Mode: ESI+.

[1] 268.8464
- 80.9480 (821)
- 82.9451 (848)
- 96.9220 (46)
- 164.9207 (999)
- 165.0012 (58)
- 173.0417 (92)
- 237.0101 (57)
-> Reads as inorganic or metal-containing ion. (p = 0.80). RT = 0.6 min

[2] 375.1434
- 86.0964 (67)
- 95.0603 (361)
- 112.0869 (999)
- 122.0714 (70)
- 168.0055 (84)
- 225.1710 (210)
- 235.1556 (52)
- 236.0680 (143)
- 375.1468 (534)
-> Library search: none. No confident formula. Fragments with one fitting formula: 122.0714 C6H8N3+, 112.0869 C5H10N3+, 95.0603 C5H7N2+, 86.0964 C5H12N+. RT = 2.6 min

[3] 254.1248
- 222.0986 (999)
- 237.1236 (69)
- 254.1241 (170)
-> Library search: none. No confident formula. Neutral losses: CH4O to 222.0986. RT = 2.8 min

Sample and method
Source given for the study: environmental samples
Mass spectrometer: Q Exactive
Method: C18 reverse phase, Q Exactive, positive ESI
Extract: solid phase extraction (PPL), methanol
Material: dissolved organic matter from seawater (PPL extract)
Data set: Lab ETNP 2017 and 2018
Accession: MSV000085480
